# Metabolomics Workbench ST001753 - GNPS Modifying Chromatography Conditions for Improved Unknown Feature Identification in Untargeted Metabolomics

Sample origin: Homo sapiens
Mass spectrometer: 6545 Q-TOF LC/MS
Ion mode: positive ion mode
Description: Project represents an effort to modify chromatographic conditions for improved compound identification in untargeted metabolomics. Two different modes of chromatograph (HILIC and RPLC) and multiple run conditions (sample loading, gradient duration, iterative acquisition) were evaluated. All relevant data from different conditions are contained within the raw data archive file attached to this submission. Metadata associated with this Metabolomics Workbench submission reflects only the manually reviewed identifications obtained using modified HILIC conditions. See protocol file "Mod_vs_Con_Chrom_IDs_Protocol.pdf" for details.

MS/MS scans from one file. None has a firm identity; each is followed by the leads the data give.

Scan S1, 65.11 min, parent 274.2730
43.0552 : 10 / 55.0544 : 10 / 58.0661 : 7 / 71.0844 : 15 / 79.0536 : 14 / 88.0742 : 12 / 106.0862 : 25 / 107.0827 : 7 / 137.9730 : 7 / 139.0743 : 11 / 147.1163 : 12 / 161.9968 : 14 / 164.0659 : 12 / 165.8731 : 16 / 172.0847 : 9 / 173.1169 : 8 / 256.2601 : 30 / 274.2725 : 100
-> By mass alone: 106.0862 C4H12NO2+, 71.0844 C5H11+, 58.0661 C3H8N+, 55.0544 C4H7+, 43.0552 C3H7+.

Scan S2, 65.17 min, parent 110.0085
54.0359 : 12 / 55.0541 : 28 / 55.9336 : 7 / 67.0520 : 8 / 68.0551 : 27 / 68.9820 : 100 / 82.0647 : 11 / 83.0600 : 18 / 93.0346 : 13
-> No confident match or formula.

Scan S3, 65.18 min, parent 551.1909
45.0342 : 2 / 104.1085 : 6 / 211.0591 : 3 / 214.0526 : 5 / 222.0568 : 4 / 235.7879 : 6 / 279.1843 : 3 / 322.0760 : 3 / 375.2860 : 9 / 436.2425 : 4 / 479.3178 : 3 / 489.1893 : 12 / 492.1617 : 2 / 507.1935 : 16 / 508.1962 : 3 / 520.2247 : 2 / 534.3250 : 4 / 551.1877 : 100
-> By mass alone: 45.0342 C2H5O+.

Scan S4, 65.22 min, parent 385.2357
67.0540 : 8 C5H7+ / 71.0848 : 10 C5H11+ / 81.0694 : 9 C6H9+ / 91.0529 : 7 / 95.0866 : 9 C7H11+ / 109.0998 : 6 / 149.1303 : 9 / 151.0758 : 15 C9H11O2+ / 161.0960 : 6 C11H13O+ / 161.1307 : 11 / 173.1320 : 9 C13H17+ / 224.0489 : 6 / 268.2151 : 7 / 315.2319 : 6 C21H31O2+ (loss of CH3NaO2) / 323.1628 : 6 / 323.1946 : 6 / 332.2155 : 6 / 385.2349 : 100 C22H34NaO4+ precursor
-> Tentative composition C22H34NaO4+.

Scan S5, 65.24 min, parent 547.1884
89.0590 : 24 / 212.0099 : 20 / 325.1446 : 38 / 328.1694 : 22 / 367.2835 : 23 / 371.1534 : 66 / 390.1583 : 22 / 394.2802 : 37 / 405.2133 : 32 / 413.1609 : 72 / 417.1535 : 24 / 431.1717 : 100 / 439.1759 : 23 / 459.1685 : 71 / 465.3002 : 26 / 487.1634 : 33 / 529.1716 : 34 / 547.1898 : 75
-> Losses from the precursor: C6H8O6 to 371.1534. By mass alone: 89.0590 C4H9O2+. Ranked ion formulas (unconfirmed): C33H27N2O6+ (score 0.13, explains 77%).

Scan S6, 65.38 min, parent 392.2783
79.0535 : 54 C6H7+ / 83.0855 : 100 C6H11+ / 95.0856 : 81 C7H11+ / 104.1065 : 60 C5H14NO+ / 107.0476 : 38 / 109.0619 : 27 / 109.1004 : 82 C8H13+ / 110.1017 : 39 / 117.0707 : 60 C9H9+ / 137.1347 : 35 / 157.0889 : 41 C11H11N+• / 163.1441 : 28 / 171.1176 : 26 C13H15+ / 207.0962 : 36 / 213.1297 : 32 / 241.1253 : 36 / 274.2194 : 29 / 317.2852 : 27 C22H37O+ (loss of CHNO3)
-> Tentative composition C23H38NO4+.

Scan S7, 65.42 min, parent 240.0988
40.9690 : 7 / 55.0553 : 18 C4H7+ / 55.9366 : 10 / 57.0336 : 25 C3H5O+ / 57.0702 : 9 C4H9+ / 71.0707 : 6 / 86.0963 : 88 C5H12N+ / 96.9348 : 10 / 118.9217 : 10 / 124.9994 : 100 C2H6O4P+ / 162.0882 : 6 / 181.0264 : 37 C5H10O5P+ (loss of C3H9N) / 240.1009 : 18 C8H19NO5P+ precursor
-> The ion is C8H19NO5P+.
Possible structures (probability): 0.30 Glycero-3-phosphocholine, C[N+](C)(C)CCOP(=O)([O-])OCC(O)CO as [M+H-H2O]+; 0.21 C[N+](C)(C)CCOP(=O)(O)OCCC=O as [M]+; 0.06 C[N+](C)(C)CCOP(=O)([O-])OCC1CO1 as [M+H]+; 0.06 2-oxopropyl 2-(trimethylazaniumyl)ethyl phosphate, CC(=O)COP(=O)([O-])OCC[N+](C)(C)C as [M]+; 0.37 none of these

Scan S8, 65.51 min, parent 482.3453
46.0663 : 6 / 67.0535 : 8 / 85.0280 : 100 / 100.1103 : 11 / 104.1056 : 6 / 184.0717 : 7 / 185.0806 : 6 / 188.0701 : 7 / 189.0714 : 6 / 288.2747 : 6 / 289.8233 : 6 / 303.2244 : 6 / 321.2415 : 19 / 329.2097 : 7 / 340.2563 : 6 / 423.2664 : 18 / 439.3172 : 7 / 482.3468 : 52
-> By mass alone: 85.0280 C4H5O2+, 46.0663 C2H8N+.

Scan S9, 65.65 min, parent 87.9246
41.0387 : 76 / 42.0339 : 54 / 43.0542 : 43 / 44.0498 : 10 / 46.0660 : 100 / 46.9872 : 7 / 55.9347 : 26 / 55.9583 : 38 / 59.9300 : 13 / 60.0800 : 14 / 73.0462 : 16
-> Losses from the precursor: CO to 59.9300.

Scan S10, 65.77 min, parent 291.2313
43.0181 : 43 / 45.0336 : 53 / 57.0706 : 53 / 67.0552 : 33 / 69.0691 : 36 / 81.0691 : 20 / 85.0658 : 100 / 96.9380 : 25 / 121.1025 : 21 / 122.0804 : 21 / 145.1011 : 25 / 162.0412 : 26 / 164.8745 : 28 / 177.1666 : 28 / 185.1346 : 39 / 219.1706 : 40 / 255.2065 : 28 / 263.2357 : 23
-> Likely formula C19H30O2 ([M+H]+, ion C19H31O2+).

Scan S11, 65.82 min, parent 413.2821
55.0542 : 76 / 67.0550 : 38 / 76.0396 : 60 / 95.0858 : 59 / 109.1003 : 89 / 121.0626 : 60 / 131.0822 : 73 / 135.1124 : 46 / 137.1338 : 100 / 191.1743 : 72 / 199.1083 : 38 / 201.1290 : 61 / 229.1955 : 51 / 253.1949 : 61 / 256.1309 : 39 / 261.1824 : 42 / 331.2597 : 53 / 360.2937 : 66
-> By mass alone: 135.1124 C5H15N2O2+, 95.0858 C7H11+, 76.0396 C2H6NO2+, 67.0550 C5H7+, 55.0542 C4H7+.

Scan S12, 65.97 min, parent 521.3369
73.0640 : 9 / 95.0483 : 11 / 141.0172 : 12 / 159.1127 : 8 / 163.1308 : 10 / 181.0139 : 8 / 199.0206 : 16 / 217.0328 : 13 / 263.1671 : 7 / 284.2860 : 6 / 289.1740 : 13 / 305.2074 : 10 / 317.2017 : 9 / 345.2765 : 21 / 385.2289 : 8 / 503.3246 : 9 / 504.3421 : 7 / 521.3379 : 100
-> Losses from the precursor: H2O to 503.3246.

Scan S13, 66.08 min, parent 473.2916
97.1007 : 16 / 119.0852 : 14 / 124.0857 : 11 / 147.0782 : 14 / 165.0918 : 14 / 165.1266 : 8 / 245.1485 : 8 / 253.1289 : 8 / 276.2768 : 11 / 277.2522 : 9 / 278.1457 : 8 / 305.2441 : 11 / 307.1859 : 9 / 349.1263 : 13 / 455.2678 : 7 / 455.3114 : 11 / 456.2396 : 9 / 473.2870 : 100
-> By mass alone: 119.0852 C9H11+, 97.1007 C7H13+.

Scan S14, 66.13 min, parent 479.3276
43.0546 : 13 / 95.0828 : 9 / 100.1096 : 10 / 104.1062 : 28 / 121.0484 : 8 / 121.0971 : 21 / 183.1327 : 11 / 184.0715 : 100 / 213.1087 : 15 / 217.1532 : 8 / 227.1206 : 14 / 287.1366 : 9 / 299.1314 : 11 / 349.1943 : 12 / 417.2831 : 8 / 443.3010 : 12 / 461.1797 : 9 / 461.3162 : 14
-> Losses from the precursor: H2O to 461.3162. By mass alone: 104.1062 C5H14NO+, 43.0546 C3H7+.

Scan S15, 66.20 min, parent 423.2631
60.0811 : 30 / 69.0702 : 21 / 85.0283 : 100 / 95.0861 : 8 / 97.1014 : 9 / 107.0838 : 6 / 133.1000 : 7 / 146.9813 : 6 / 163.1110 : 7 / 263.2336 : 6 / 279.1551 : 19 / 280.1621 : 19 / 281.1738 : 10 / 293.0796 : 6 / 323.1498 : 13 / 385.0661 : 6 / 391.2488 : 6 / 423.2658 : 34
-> By mass alone: 97.1014 C7H13+, 95.0861 C7H11+, 85.0283 C4H5O2+, 69.0702 C5H9+, 60.0811 C3H10N+.

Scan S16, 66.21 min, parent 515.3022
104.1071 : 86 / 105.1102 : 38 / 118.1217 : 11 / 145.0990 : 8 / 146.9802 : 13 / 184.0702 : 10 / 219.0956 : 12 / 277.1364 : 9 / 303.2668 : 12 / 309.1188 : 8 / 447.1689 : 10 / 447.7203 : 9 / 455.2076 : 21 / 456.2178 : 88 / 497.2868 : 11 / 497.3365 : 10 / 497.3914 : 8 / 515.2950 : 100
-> By mass alone: 118.1217 C6H16NO+, 104.1071 C5H14NO+.

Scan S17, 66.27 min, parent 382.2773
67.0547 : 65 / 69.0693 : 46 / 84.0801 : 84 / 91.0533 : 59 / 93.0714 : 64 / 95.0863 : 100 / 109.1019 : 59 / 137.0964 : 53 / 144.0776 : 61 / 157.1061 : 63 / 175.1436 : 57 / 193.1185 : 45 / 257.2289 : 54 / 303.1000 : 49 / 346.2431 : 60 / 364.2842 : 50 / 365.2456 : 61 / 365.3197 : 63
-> By mass alone: 137.0964 C9H13O+, 109.1019 C8H13+, 95.0863 C7H11+, 84.0801 C5H10N+, 69.0693 C5H9+, 67.0547 C5H7+.

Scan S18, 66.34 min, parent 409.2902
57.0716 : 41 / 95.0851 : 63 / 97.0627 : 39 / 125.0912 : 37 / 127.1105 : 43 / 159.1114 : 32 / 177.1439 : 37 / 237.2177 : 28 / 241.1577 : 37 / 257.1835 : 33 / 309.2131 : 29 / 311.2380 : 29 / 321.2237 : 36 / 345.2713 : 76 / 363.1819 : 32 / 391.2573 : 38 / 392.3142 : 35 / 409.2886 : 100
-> Losses from the precursor: CH2O2 + H2O to 345.2713. By mass alone: 95.0851 C7H11+.

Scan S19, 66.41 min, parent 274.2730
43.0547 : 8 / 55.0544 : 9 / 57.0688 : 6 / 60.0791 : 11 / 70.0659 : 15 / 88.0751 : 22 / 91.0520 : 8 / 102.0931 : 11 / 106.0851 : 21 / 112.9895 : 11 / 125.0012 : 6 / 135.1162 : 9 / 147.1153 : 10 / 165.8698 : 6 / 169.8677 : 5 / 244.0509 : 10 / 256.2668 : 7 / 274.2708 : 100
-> By mass alone: 106.0851 C4H12NO2+, 88.0751 C4H10NO+, 70.0659 C4H8N+, 57.0688 C4H9+, 55.0544 C4H7+, 43.0547 C3H7+. Ranked ion formulas (unconfirmed): C16H36NO2+ (score 0.23, explains 48%). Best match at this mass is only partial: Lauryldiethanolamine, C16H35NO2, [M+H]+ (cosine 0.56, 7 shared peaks).

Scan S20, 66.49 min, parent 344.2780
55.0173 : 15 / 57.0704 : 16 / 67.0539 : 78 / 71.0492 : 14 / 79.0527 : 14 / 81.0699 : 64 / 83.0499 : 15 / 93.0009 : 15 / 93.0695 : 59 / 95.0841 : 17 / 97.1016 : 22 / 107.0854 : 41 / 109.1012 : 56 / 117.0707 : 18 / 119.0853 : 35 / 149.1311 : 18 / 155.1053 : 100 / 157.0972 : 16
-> By mass alone: 119.0853 C9H11+, 117.0707 C9H9+, 109.1012 C8H13+, 107.0854 C8H11+, 97.1016 C7H13+, 93.0695 C7H9+, 83.0499 C5H7O+, 81.0699 C6H9+, 67.0539 C5H7+, 57.0704 C4H9+, 55.0173 C3H3O+. Ranked ion formulas (unconfirmed): C19H38NO4+ (score 0.45, explains 85%).

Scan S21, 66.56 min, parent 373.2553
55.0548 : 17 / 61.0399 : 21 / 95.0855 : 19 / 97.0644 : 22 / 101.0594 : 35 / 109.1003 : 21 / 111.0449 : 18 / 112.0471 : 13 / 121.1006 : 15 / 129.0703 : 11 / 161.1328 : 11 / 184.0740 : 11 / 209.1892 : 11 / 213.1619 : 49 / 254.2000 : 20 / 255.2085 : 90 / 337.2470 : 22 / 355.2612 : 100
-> By mass alone: 161.1328 C12H17+, 129.0703 C10H9+, 121.1006 C9H13+, 111.0449 C6H7O2+, 95.0855 C7H11+, 55.0548 C4H7+.

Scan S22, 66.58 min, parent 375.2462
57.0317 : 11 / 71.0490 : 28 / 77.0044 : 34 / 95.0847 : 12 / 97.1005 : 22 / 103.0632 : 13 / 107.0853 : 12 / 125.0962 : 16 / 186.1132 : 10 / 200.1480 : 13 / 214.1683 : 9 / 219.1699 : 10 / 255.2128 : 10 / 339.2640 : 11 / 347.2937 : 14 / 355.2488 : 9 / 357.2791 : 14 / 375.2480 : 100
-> By mass alone: 107.0853 C8H11+, 97.1005 C7H13+.

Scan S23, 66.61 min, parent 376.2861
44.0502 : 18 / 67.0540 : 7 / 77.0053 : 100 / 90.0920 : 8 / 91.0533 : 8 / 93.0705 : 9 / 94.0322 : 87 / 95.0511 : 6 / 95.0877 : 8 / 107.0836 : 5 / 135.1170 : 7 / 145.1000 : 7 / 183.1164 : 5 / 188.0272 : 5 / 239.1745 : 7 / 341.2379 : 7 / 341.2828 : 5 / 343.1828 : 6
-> By mass alone: 135.1170 C10H15+, 93.0705 C7H9+, 90.0920 C4H12NO+, 67.0540 C5H7+, 44.0502 C2H6N+.

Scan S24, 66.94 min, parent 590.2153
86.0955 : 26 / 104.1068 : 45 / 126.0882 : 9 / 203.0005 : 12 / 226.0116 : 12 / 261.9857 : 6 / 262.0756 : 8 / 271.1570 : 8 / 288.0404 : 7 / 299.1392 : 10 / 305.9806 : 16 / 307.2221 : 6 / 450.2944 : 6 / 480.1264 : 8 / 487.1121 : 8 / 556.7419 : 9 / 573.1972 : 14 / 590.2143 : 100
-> By mass alone: 104.1068 C5H14NO+, 86.0955 C5H12N+.

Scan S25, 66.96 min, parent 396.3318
45.0340 : 70 C2H5O+ / 46.0646 : 22 / 57.0694 : 11 C4H9+ / 68.0514 : 14 / 71.0841 : 10 / 81.0691 : 11 C6H9+ / 85.1009 : 28 C6H13+ / 89.0595 : 100 C4H9O2+ / 95.0854 : 26 C7H11+ / 100.1104 : 22 / 133.0868 : 14 C6H13O3+ / 152.0701 : 12 / 193.1198 : 12 / 215.1761 : 13 / 267.1158 : 12 / 322.2510 : 18 / 323.1779 : 16 / 358.3444 : 20
-> Tentative composition C20H46NO6+. This scan alone may not settle the call.
